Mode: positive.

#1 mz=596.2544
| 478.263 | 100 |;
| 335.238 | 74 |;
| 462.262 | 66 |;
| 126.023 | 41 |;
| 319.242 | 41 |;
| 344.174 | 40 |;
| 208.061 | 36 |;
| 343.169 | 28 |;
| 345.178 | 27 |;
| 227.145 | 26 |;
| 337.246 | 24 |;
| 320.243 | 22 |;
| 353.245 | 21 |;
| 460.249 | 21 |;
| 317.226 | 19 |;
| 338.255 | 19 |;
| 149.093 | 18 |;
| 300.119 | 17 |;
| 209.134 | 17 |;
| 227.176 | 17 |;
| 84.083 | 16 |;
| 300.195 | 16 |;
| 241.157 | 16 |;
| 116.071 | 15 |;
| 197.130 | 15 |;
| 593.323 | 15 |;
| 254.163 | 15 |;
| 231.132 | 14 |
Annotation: Best ion formula, uncertain: C26H46NO10S2+. Class: Steroids and steroid derivatives. Confidence 0.57. Eluted at 4.3 min.
Peaks: 116.071 = C5H10NO2+; 208.061 = C10H10NO4+; 300.195 = C19H26NO2+; 317.226 = C24H29+; 319.242 = C24H31+; 335.238 = C24H31O+; 338.255 = C16H36NO6+; 344.174 = C13H30NO7S+; 353.245 = C24H33O2+; 460.249 = C23H40O7S+•
Structure candidates for C26H45NO10S2 [M+H]+, most likely first: 3-Sulfocholyltaurine, CC(CCC(=O)NCCS(=O)(=O)O)C1CCC2C3C(O)CC4CC(OS(=O)(=O)O)CCC4(C)C3CC(O)C12C (0.19); CC(CCC(=O)NCCS(=O)(=O)O)C1CCC2C3C(OS(=O)(=O)O)CC4CC(O)CCC4(C)C3CC(O)C12C (0.05); CC(CCC(=O)NCCS(=O)(=O)O)C1CCC2C3C(OS(=O)(=O)O)C(O)C4CC(O)CCC4(C)C3CCC12C (0.04); none of these (0.72)

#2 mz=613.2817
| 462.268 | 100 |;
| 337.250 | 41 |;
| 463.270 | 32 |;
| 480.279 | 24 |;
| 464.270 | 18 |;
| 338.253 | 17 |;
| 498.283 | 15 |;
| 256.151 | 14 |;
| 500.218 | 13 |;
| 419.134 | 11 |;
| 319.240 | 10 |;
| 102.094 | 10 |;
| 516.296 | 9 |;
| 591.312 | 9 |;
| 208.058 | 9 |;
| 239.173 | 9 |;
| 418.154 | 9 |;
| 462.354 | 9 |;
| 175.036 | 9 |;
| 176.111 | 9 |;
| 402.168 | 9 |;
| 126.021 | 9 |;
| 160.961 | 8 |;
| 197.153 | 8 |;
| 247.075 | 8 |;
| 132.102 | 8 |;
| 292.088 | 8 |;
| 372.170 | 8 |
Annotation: Likely formula C26H45NO10S2 ([M+NH4]+, ion C26H49N2O10S2+). Confidence 0.74. Eluted at 4.4 min.
Peaks: 132.102 = C6H14NO2+; 176.111 = C8H18NOS+; 197.153 = C12H21O2+; 372.170 = C14H30NO8S+; 418.154 = C18H28NO8S+; 462.268 = C22H40NO9+; 500.218 = C23H36N2O8S+•
Structure candidates for C26H45NO10S2 [M+NH4]+, most likely first: 3-Sulfocholyltaurine, CC(CCC(=O)NCCS(=O)(=O)O)C1CCC2C3C(O)CC4CC(OS(=O)(=O)O)CCC4(C)C3CC(O)C12C (0.18); CC(CCC(=O)NCCS(=O)(=O)O)C1CCC2C3C(OS(=O)(=O)O)CC4CC(O)CCC4(C)C3CC(O)C12C (0.10); CC(CCC(=O)NCCS(=O)(=O)O)C1CCC2C3C(OS(=O)(=O)O)C(O)C4CC(O)CCC4(C)C3CCC12C (0.06); none of these (0.66)

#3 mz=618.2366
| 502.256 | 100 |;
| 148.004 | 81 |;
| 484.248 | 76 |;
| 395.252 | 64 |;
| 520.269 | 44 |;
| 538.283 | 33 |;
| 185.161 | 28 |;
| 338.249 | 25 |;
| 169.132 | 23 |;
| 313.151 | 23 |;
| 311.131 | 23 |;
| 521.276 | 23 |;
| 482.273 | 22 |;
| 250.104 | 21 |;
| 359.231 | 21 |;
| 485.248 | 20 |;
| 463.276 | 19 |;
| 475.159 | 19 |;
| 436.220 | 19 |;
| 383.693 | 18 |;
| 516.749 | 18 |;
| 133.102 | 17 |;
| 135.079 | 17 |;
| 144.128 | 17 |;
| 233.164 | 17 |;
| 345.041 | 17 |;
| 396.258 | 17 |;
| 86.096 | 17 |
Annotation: Likely formula C26H45NO10S2 ([M+Na]+, ion C26H45NNaO10S2+). Class: Steroids and steroid derivatives. Confidence 0.77. Eluted at 4.4 min.
Peaks: 86.096 = C5H12N+; 133.102 = C10H13+; 148.004 = C2H7NNaO3S+; 250.104 = C11H17NNaO4+; 311.131 = C16H23O4S+; 520.269 = C26H43NNaO6S+ (H2O4S lost); 521.276 = C25H45O9S+ (CNNaOS lost); 538.283 = C26H45NNaO7S+ (SO3 lost)

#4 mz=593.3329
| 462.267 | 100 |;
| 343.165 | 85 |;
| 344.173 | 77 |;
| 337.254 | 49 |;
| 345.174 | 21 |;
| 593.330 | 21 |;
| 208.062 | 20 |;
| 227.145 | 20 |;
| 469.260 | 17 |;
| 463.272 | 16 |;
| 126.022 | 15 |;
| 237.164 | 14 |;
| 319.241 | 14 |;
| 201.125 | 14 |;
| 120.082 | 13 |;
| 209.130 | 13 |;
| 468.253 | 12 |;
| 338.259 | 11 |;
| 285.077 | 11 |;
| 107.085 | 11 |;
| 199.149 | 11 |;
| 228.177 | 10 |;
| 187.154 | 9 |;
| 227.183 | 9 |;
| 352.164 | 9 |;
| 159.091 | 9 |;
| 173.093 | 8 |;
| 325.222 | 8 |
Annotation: Best ion formula, uncertain: C33H45N4O6+. Confidence 0.52. Eluted at 4.4 min.
Peaks: 107.085 = C8H11+; 120.082 = C8H10N+; 159.091 = C10H11N2+; 173.093 = C7H13N2O3+; 199.149 = C15H19+; 208.062 = C13H8N2O+•; 209.130 = C11H17N2O2+; 237.164 = C18H21+; 319.241 = C24H31+; 325.222 = C16H29N4O3+; 337.254 = C24H33O+; 343.165 = C19H23N2O4+; 344.173 = C19H24N2O4+•; 352.164 = C20H22N3O3+; 462.267 = C32H34N2O+•; 468.253 = C31H34NO3+; 469.260 = C28H37O6+; 593.330 = C33H45N4O6+ precursor
Structure candidates for C33H44N4O6 [M+H]+, most likely first: Urobilinogen, CCC1=C(C)C(Cc2[nH]c(Cc3[nH]c(CC4NC(=O)C(C)=C4CC)c(C)c3CCC(=O)O)c(CCC(=O)O)c2C)NC1=O (0.50); none of these (0.50)

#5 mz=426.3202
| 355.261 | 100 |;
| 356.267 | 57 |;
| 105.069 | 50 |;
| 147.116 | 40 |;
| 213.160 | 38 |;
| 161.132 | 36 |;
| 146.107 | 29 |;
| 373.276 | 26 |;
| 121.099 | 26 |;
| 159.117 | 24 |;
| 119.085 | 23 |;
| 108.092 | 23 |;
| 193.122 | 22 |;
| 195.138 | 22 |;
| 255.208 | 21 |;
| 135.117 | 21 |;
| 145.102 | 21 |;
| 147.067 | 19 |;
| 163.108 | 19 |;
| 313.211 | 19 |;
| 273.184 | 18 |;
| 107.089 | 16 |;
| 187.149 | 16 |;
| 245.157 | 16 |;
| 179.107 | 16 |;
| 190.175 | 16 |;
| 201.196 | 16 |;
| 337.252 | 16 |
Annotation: Ion formula C24H44NO5+; adduct and structure open. Eluted at 5.1 min.

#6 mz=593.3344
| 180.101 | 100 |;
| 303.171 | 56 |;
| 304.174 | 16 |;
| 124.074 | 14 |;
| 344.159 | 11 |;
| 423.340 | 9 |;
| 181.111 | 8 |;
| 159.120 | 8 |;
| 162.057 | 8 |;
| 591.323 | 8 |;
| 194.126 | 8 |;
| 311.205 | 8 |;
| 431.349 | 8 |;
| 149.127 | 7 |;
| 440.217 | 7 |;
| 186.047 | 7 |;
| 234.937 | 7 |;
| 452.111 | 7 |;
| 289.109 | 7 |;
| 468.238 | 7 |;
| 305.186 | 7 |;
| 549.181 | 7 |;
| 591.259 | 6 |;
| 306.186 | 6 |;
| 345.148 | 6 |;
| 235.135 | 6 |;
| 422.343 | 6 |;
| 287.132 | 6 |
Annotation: Likely formula C33H44N4O6 ([M+H]+, ion C33H45N4O6+). Class: Tetrapyrroles and derivatives. Confidence 0.90. Eluted at 5.7 min.
Peaks: 124.074 = C5H8N4+•; 180.101 = C8H12N4O+•; 289.109 = C17H13N4O+; 303.171 = C17H23N2O3+; 305.186 = C17H25N2O3+; 306.186 = C21H24NO+; 344.159 = C18H22N3O4+; 345.148 = C23H21O3+; 440.217 = C24H30N3O5+; 468.238 = C27H34NO6+
Structure candidates for C33H44N4O6 [M+H]+, most likely first: Urobilinogen, CCC1=C(C)C(Cc2[nH]c(Cc3[nH]c(CC4NC(=O)C(C)=C4CC)c(C)c3CCC(=O)O)c(CCC(=O)O)c2C)NC1=O (0.50); CCC1=C(C)C(Cc2[nH]c(Cc3[nH]c(CC4NC(=O)C(CC)=C4C)c(C)c3CCC(=O)O)c(CCC(=O)O)c2C)NC1=O (0.04); CCC1=C(C)C(Cc2[nH]c(Cc3[nH]c(C=C4NC(=O)C(C)C4CC)c(C)c3CCC(=O)O)c(CCC(=O)O)c2C)NC1=O (0.04); none of these (0.42)

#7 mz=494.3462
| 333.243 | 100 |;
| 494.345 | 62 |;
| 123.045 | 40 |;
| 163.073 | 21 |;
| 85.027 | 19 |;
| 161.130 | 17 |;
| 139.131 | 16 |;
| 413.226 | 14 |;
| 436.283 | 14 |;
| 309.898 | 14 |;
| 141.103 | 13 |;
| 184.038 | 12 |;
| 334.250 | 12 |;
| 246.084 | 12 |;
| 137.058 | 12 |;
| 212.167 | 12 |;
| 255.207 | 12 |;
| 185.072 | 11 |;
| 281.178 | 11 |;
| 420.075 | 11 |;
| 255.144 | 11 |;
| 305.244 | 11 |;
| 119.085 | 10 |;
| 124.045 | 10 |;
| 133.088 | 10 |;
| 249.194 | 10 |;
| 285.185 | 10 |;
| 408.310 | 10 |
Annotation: Best ion formula, uncertain: C28H48NO6+. Eluted at 5.9 min.

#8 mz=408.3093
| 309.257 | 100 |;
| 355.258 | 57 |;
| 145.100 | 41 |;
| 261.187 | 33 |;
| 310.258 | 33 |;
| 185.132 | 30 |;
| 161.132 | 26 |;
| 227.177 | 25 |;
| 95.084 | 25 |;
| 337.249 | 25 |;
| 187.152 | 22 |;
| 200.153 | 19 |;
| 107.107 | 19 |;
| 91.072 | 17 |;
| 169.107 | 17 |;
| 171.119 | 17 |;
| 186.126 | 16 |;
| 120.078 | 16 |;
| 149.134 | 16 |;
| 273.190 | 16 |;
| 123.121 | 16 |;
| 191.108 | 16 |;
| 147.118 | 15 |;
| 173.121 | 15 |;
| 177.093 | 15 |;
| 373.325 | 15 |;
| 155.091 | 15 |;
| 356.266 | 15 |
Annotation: [M+NH4]+ of C24H38O4; a weak lead is 12-Ketolithocholic acid, CC(CCC(=O)O)C1CCC2C3CCC4CC(O)CCC4(C)C3CC(=O)C12C or something close to it. Much of the strong signal is not assigned to this ion. Eluted at 6.0 min.

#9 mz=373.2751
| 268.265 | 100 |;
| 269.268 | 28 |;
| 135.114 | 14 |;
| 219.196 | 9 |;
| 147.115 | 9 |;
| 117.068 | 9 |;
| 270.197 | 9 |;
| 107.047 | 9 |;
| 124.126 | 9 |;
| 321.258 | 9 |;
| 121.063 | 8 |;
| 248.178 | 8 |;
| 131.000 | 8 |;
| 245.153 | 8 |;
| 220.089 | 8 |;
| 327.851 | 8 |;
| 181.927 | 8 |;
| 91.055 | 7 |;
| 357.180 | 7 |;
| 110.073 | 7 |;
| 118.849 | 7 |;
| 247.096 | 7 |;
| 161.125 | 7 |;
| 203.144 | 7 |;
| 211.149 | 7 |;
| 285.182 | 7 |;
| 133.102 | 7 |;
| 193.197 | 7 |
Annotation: Best ion formula, uncertain: C24H37O3+. A better scan would help confirm this. Much of the strong signal is not assigned to this ion. Eluted at 6.1 min.

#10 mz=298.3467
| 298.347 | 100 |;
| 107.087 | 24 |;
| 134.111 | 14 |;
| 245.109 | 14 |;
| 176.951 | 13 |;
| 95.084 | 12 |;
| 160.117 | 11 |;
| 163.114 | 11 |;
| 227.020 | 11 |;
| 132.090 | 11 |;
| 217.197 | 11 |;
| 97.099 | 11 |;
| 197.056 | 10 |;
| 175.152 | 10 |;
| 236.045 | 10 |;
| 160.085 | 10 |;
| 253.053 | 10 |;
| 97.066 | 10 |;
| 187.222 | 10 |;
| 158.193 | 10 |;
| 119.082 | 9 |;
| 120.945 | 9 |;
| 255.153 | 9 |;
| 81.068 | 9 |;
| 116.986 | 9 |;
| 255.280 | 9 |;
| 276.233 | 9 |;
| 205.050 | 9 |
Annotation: Best ion formula, uncertain: C20H44N+. Much of the strong signal is not assigned to this ion. Eluted at 7.3 min.

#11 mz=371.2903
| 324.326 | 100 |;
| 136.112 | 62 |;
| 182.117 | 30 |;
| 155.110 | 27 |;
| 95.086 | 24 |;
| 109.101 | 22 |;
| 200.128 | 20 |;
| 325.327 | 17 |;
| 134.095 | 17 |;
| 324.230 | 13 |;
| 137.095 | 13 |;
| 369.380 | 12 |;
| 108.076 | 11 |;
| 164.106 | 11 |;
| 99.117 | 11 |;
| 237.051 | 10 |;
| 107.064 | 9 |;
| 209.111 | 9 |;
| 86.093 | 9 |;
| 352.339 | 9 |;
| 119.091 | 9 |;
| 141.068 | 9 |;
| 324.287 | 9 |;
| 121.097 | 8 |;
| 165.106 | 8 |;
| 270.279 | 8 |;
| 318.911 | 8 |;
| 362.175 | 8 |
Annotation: Best ion formula, uncertain: C20H39N2O4+. Eluted at 8.0 min.

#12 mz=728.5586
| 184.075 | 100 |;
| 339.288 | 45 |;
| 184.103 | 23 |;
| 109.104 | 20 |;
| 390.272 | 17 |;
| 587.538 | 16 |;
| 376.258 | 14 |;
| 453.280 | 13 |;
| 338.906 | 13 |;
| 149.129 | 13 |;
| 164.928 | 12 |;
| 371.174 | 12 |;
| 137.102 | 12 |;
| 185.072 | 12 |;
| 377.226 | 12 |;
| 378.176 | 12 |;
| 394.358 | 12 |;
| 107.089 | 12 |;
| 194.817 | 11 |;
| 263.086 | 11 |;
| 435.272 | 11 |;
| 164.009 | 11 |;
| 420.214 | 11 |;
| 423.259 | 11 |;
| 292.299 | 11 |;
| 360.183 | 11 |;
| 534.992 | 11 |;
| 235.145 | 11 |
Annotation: Best ion formula, uncertain: C41H79NO7P+. Eluted at 8.2 min.

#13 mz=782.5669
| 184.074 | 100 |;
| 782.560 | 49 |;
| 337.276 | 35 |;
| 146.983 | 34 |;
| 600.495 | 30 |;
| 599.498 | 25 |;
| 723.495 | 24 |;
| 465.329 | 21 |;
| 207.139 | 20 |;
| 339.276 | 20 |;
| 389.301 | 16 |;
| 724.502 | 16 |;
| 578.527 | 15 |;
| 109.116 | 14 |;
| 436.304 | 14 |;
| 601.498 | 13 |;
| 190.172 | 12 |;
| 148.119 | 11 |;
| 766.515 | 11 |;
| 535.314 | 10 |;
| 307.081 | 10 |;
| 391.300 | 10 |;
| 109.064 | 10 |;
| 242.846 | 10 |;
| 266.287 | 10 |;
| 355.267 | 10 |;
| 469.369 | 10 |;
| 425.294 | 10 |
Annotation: Probably PC 36:4, C44H80NO8P, as [M+H]+. Confidence 0.74. Eluted at 8.7 min.
Peaks: 109.064 = C7H9O+; 184.074 = C5H15NO4P+; 207.139 = C13H19O2+; 391.300 = C28H39O+; 436.304 = C25H42NO5+; 469.369 = C31H49O3+; 723.495 = C41H72O8P+ (C3H9N lost); 724.502 = C41H73O8P+•; 782.560 = C44H81NO8P+ precursor

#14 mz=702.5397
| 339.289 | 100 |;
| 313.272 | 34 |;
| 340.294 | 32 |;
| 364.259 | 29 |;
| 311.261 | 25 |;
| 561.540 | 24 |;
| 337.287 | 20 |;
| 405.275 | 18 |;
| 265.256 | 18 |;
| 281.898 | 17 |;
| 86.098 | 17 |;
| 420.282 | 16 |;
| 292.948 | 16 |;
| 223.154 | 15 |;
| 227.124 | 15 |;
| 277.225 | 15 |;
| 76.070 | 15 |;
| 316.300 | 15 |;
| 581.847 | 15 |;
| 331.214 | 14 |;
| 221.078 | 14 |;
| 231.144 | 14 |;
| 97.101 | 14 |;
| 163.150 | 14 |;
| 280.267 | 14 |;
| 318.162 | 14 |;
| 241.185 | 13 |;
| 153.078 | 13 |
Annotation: A weak lead: PE O-34:2, C39H76NO7P, [M+H]+. Eluted at 8.8 min.

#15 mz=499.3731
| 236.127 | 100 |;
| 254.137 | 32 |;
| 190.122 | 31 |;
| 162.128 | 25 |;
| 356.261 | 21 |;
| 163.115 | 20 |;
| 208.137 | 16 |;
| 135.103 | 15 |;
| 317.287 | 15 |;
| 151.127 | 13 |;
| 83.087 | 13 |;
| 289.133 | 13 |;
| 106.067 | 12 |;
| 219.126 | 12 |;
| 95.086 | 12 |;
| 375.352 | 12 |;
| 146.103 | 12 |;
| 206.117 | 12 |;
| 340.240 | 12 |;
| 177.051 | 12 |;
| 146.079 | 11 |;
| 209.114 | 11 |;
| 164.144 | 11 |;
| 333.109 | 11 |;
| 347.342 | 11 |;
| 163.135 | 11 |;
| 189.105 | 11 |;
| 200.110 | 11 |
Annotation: Best ion formula, uncertain: C27H51N2O6+. This ion alone may not settle the call. Confidence 0.68. Eluted at 8.9 min.
Peaks: 95.086 = C7H11+; 135.103 = C6H15O3+; 162.128 = C11H16N+; 163.135 = C11H17N+•; 164.144 = C11H18N+; 177.051 = C5H9N2O5+; 190.122 = C12H16NO+; 206.117 = C12H16NO2+; 209.114 = C7H17N2O5+; 219.126 = C13H17NO2+•; 236.127 = C13H18NO3+; 254.137 = C13H20NO4+; 347.342 = C23H43N2+

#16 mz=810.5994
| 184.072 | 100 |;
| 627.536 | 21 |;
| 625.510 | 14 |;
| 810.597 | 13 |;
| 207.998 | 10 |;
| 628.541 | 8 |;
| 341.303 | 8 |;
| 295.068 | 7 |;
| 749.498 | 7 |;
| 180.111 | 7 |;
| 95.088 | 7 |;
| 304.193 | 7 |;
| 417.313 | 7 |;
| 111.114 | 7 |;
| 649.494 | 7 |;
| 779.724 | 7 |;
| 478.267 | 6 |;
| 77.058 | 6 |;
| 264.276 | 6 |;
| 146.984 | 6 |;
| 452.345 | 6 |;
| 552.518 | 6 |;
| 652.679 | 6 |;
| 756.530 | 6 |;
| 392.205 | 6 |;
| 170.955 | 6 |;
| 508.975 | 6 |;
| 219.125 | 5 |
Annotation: Probably PC 38:4, C46H84NO8P, as [M+H]+. Confidence 0.84. Eluted at 9.3 min.
Peaks: 146.984 = C4H4O4P+; 184.072 = C5H15NO4P+; 341.303 = C21H41O3+; 625.510 = C40H67NO4+•; 627.536 = C41H71O4+; 649.494 = C39H70O5P+; 810.597 = C46H85NO8P+ precursor

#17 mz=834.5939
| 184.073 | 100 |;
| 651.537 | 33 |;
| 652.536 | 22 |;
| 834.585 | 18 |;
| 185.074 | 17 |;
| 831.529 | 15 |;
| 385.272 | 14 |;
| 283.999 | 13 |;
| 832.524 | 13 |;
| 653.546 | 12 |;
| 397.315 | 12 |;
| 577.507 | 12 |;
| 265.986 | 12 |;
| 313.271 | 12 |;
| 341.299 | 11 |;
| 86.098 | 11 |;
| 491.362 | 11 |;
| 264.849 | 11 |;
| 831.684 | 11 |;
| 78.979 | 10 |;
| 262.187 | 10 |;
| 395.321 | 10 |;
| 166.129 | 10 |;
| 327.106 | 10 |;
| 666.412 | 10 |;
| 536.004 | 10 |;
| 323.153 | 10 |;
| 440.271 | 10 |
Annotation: A weak lead: PC 40:6, C48H84NO8P, [M+H]+. A better scan would help confirm this. Confidence 0.65. Eluted at 9.5 min.
Peaks: 184.073 = C5H15NO4P+; 491.362 = C30H52O3P+; 651.537 = C43H71O4+; 666.412 = C36H61NO8P+

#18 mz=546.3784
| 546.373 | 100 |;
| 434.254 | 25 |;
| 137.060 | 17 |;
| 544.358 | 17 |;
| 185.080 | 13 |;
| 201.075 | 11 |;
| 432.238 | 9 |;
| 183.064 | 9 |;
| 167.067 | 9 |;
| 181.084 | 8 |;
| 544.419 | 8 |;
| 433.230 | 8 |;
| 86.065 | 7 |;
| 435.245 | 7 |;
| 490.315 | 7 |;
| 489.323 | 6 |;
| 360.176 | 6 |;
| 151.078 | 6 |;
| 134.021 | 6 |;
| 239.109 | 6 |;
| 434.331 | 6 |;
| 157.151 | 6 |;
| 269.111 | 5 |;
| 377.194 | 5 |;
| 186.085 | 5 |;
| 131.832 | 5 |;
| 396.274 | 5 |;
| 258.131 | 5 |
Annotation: Neutral losses: C4H8 to 490.315. Eluted at 9.6 min.

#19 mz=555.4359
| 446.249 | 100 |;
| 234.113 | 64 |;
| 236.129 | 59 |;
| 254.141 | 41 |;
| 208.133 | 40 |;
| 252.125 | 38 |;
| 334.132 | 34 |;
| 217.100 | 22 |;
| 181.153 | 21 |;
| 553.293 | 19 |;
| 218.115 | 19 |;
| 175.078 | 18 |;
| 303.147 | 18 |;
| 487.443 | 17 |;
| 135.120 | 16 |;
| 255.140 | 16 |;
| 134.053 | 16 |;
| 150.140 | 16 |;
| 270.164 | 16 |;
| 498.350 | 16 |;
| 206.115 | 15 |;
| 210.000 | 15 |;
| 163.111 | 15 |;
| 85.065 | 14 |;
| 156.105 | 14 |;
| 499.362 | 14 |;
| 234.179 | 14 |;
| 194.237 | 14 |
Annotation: No annotation. Eluted at 9.8 min.

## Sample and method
Organism: Mus musculus
Acquired on: maXis
Health: healthy
Extract: ethanol-water (9:1)
Sex: female
Method: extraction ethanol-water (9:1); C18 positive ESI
Genotype: specific pathogen free
Project: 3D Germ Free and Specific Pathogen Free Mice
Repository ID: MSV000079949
